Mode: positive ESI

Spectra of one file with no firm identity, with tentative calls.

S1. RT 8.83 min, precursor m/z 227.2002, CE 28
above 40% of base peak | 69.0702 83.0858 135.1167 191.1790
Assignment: Likely formula C14H26O2 ([M+H]+, ion C14H27O2+). Confidence 0.89.
Candidates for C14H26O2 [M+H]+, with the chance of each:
  0.23 Oxacyclopentadecan-2-one, O=C1CCCCCCCCCCCCCO1
  0.06 delta-Tetradecalactone, CCCCCCCCCC1CCCC(=O)O1
  0.71 none of these
Annotated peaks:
  191.1790 = C14H23+ (2 H2O lost)
  83.0858 = C6H11+
  69.0702 = C5H9+

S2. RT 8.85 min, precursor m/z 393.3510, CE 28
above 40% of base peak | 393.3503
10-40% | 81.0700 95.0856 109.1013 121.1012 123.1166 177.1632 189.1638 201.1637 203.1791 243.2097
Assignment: Tentative composition C29H45+. Confidence 0.88.
Annotated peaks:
  393.3503 = precursor
  243.2097 = C18H27+
  203.1791 = C15H23+
  201.1637 = C15H21+
  189.1638 = C14H21+
  177.1632 = C13H21+
  123.1166 = C9H15+
  121.1012 = C9H13+
  109.1013 = C8H13+
  95.0856 = C7H11+
  81.0700 = C6H9+

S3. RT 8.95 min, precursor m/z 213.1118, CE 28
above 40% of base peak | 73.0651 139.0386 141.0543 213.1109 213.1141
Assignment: Likely formula C11H16O4 ([M+H]+, ion C11H17O4+). Confidence 0.86.
Annotated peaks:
  213.1141 = precursor
  213.1109 = precursor
  141.0543 = C7H9O3+ (C4H8O lost)
  139.0386 = C7H7O3+ (C4H10O lost)
  73.0651 = C4H9O+

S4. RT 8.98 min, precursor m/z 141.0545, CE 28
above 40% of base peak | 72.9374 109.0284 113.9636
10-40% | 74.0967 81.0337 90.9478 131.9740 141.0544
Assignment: Ion formula C7H9O3+; adduct and structure open. Possibly formed in the source. Some main peaks are unassigned, so the spectrum may be mixed.

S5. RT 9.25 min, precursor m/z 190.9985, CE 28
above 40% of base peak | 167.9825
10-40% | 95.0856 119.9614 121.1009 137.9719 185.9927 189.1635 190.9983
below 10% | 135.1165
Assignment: Likely inorganic or metal-containing ion. Confidence 0.80.

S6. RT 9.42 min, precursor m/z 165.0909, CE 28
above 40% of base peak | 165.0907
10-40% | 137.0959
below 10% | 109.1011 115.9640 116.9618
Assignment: Likely formula C10H12O2 ([M+H]+, ion C10H13O2+). Confidence 0.77.
Annotated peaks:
  165.0907 = precursor
  137.0959 = C9H13O+ (CO lost)
  109.1011 = C8H13+ (C2O2 lost)

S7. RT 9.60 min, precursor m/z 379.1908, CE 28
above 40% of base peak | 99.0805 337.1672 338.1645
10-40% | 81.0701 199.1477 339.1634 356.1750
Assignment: Low-mass fragments fit 99.0805 C6H11O+, 81.0701 C6H9+.

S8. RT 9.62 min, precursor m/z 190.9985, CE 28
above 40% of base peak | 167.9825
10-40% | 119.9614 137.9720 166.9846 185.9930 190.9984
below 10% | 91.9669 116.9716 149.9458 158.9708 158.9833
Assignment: Likely inorganic or metal-containing ion. Confidence 0.80.

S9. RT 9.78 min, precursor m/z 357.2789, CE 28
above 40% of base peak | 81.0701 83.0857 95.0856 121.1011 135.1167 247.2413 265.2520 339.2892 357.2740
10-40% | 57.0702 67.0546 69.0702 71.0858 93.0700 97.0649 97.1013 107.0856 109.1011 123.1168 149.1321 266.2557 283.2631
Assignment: Candidate ion formulas, none certain: C24H37O2+ 0.62. Under C24H37O2+: fragments: 265.2520 C18H33O+, 247.2413 C18H31+, 149.1321 C11H17+, 135.1167 C10H15+, 123.1168 C9H15+, 121.1011 C9H13+, 109.1011 C8H13+, 107.0856 C8H11+, 97.1013 C7H13+, 97.0649 C6H9O+, 95.0856 C7H11+, 93.0700 C7H9+, 83.0857 C6H11+, 81.0701 C6H9+, 71.0858 C5H11+, 69.0702 C5H9+, 67.0546 C5H7+, 57.0702 C4H9+.

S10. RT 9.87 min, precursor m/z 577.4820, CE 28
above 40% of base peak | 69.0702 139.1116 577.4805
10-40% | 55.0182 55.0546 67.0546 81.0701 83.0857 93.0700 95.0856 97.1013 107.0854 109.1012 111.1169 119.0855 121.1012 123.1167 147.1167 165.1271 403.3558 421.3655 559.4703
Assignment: A weak lead: FA 36:3;O4, C36H66O6, [M+H-H2O]+. Confidence 0.64.
Annotated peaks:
  577.4805 = precursor
  559.4703 = C36H63O4+ (H2O lost)
  403.3558 = C27H47O2+
  165.1271 = C11H17O+
  147.1167 = C11H15+
  139.1116 = C9H15O+
  123.1167 = C9H15+
  121.1012 = C9H13+
  119.0855 = C9H11+
  111.1169 = C8H15+
  109.1012 = C8H13+
  107.0854 = C8H11+
  97.1013 = C7H13+
  95.0856 = C7H11+
  93.0700 = C7H9+
  83.0857 = C6H11+
  81.0701 = C6H9+
  69.0702 = C5H9+
  67.0546 = C5H7+
  55.0546 = C4H7+
  55.0182 = C3H3O+

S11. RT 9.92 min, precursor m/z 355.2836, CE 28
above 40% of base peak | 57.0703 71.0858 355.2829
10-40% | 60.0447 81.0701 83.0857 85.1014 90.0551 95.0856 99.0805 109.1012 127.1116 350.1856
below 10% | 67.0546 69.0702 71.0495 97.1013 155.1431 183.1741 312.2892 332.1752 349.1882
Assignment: Ion formula C21H39O4+; adduct and structure open. Confidence 1.00.
Annotated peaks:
  355.2829 = precursor
  183.1741 = C12H23O+
  155.1431 = C10H19O+
  127.1116 = C8H15O+
  109.1012 = C8H13+
  99.0805 = C6H11O+
  97.1013 = C7H13+
  95.0856 = C7H11+
  85.1014 = C6H13+
  83.0857 = C6H11+
  81.0701 = C6H9+
  71.0858 = C5H11+
  71.0495 = C4H7O+
  69.0702 = C5H9+
  67.0546 = C5H7+
  57.0703 = C4H9+

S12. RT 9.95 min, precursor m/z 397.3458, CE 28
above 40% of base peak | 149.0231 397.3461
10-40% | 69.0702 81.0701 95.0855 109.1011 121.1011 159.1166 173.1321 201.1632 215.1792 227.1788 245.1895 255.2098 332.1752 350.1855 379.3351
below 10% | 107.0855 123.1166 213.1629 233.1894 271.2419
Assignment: Ion formula C28H45O+; adduct and structure open. Likely class: Steroids and steroid derivatives. Confidence 1.00.
Annotated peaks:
  397.3461 = precursor
  379.3351 = C28H43+ (H2O lost)
  271.2419 = C20H31+
  255.2098 = C19H27+
  245.1895 = C17H25O+
  233.1894 = C16H25O+
  227.1788 = C17H23+
  215.1792 = C16H23+
  213.1629 = C16H21+
  201.1632 = C15H21+
  173.1321 = C13H17+
  159.1166 = C12H15+
  123.1166 = C9H15+
  121.1011 = C9H13+
  109.1011 = C8H13+
  107.0855 = C8H11+
  95.0855 = C7H11+
  81.0701 = C6H9+
  69.0702 = C5H9+

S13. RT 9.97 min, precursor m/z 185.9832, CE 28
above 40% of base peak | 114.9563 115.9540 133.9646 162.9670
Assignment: Likely inorganic or metal-containing ion. Confidence 0.80.

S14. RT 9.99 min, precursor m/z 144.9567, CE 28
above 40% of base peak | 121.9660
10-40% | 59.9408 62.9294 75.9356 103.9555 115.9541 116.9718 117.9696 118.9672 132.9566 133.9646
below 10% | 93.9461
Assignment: Likely inorganic or metal-containing ion. Confidence 0.80.

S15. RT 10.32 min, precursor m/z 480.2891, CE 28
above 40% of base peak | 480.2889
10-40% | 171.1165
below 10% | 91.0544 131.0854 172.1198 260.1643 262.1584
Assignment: [M+H]+ of C33H37NO2; a weak lead is COC(=O)C(C)(C)c1ccc(C=CCCN2CCC(=C(c3ccccc3)c3ccccc3)CC2)cc1 or something close to it. Confidence 0.51.
Candidates, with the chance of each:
  0.27 COC(=O)C(C)(C)c1ccc(C=CCCN2CCC(=C(c3ccccc3)c3ccccc3)CC2)cc1 as [M+H]+
  0.09 CC1=CCCC2(C)CC3OC(=O)C(CN4CCC(C(O)(c5ccccc5)c5ccccc5)CC4)C3C=C12 as [M+H-H2O]+
  0.04 CC1=CCCC2(C)CC3OC(=O)C(CN4CCC(=C(c5ccccc5)c5ccccc5)CC4)C3C=C12 as [M+H]+ (in silico)
  0.60 none of these
Annotated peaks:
  480.2889 = precursor
  262.1584 = C19H20N+
  260.1643 = C16H22NO2+
  171.1165 = C13H15+
  131.0854 = C10H11+
  91.0544 = C7H7+

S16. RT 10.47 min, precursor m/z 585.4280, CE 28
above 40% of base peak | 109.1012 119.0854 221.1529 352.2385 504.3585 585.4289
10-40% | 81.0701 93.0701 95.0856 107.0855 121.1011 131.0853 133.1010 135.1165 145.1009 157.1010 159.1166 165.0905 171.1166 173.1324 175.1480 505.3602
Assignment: [M+H]+ of C40H56O3; a weak lead is Antheraxanthin, CC(C=CC=C(C)C=CC1=C(C)CC(O)CC1(C)C)=CC=CC=C(C)C=CC=C(C)C=CC12OC1(C)CC(O)CC2(C)C or something close to it. Likely class: Prenol lipids. Confidence 0.62.
Candidates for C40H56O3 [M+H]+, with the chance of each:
  0.30 capsanthin, CC(C=CC=C(C)C=CC(=O)C1(C)CC(O)CC1(C)C)=CC=CC=C(C)C=CC=C(C)C=CC1=C(C)CC(O)CC1(C)C
  0.26 Antheraxanthin, CC(C=CC=C(C)C=CC1=C(C)CC(O)CC1(C)C)=CC=CC=C(C)C=CC=C(C)C=CC12OC1(C)CC(O)CC2(C)C
  0.06 CC(=O)CCCC(C)(C)C(=O)C=CC(C)=CC=CC(C)=CC=CC=C(C)C=CC=C(C)C=CC12OC1(C)CCCC2(C)C
  0.38 none of these
Annotated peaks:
  585.4289 = precursor
  504.3585 = C34H48O3+•
  352.2385 = C24H32O2+•
  221.1529 = C14H21O2+
  175.1480 = C13H19+
  173.1324 = C13H17+
  171.1166 = C13H15+
  165.0905 = C10H13O2+
  159.1166 = C12H15+
  157.1010 = C12H13+
  145.1009 = C11H13+
  135.1165 = C10H15+
  133.1010 = C10H13+
  131.0853 = C10H11+
  121.1011 = C9H13+
  119.0854 = C9H11+
  109.1012 = C8H13+
  107.0855 = C8H11+
  95.0856 = C7H11+
  93.0701 = C7H9+
  81.0701 = C6H9+

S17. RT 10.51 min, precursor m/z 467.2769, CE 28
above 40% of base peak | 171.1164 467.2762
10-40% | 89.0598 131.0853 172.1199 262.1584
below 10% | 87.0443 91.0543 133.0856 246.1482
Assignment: Ion formula C32H36NO2+; adduct and structure open. The selected precursor is its M+1 isotope peak. Confidence 0.95.

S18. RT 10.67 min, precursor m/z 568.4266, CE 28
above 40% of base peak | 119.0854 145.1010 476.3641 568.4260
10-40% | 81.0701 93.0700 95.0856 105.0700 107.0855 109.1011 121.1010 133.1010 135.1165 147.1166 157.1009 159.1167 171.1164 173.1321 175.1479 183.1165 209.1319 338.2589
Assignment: Low-mass fragments fit 173.1321 C13H17+, 171.1164 C13H15+, 159.1167 C12H15+, 157.1009 C12H13+, 147.1166 C11H15+, 145.1010 C11H13+, 135.1165 C10H15+, 133.1010 C10H13+, 121.1010 C9H13+, 119.0854 C9H11+, 109.1011 C8H13+, 107.0855 C8H11+, 105.0700 C8H9+, 95.0856 C7H11+, 93.0700 C7H9+, 81.0701 C6H9+. Candidate ion formulas, none certain: C36H59NO2P+ 0.12.

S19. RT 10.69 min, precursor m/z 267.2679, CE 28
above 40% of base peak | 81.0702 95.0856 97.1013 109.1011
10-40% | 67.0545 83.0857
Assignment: A weak lead: FOH 18:2, C18H34O, [M+H]+. Confidence 0.52.
Annotated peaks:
  109.1011 = C8H13+
  97.1013 = C7H13+
  95.0856 = C7H11+
  83.0857 = C6H11+
  81.0702 = C6H9+
  67.0545 = C5H7+

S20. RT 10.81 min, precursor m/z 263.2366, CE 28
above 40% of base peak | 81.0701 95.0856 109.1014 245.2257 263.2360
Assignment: Likely formula C18H30O ([M+H]+, ion C18H31O+). Confidence 0.73.
Annotated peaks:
  263.2360 = precursor
  245.2257 = C18H29+ (H2O lost)
  109.1014 = C8H13+
  95.0856 = C7H11+
  81.0701 = C6H9+

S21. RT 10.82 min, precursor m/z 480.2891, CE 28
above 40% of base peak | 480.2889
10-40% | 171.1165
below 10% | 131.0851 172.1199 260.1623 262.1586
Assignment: [M+H]+ of C33H37NO2; a weak lead is COC(=O)C(C)(C)c1ccc(C=CCCN2CCC(=C(c3ccccc3)c3ccccc3)CC2)cc1 or something close to it. Confidence 0.51.
Candidates, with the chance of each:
  0.27 COC(=O)C(C)(C)c1ccc(C=CCCN2CCC(=C(c3ccccc3)c3ccccc3)CC2)cc1 as [M+H]+
  0.09 CC1=CCCC2(C)CC3OC(=O)C(CN4CCC(C(O)(c5ccccc5)c5ccccc5)CC4)C3C=C12 as [M+H-H2O]+
  0.04 CC1=CCCC2(C)CC3OC(=O)C(CN4CCC(=C(c5ccccc5)c5ccccc5)CC4)C3C=C12 as [M+H]+ (in silico)
  0.60 none of these
Annotated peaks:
  480.2889 = precursor
  262.1586 = C19H20N+
  171.1165 = C13H15+
  131.0851 = C10H11+

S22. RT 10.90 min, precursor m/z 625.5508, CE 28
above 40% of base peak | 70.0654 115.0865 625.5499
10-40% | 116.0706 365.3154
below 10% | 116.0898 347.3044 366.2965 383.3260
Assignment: Likely formula C37H72N2O5 ([M+H]+, ion C37H73N2O5+). Likely class: Carboxylic acids and derivatives. Confidence 1.00.
Candidates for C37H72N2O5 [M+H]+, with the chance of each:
  0.19 Ornithine-containing lipid, CC(C)CCCCCCCCCCCC(=O)OC(CCCCCCCCCCCC(C)C)CC(=O)NC(CCCN)C(=O)O
  0.05 CCCCCCCCCCCCCCC(CC(=O)NC(CCCN)C(=O)O)OC(=O)CCCCCCCCCCCC(C)C (in silico)
  0.76 none of these
Annotated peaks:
  625.5499 = precursor
  383.3260 = C22H43N2O3+
  365.3154 = C22H41N2O2+
  116.0706 = C5H10NO2+
  115.0865 = C5H11N2O+
  70.0654 = C4H8N+
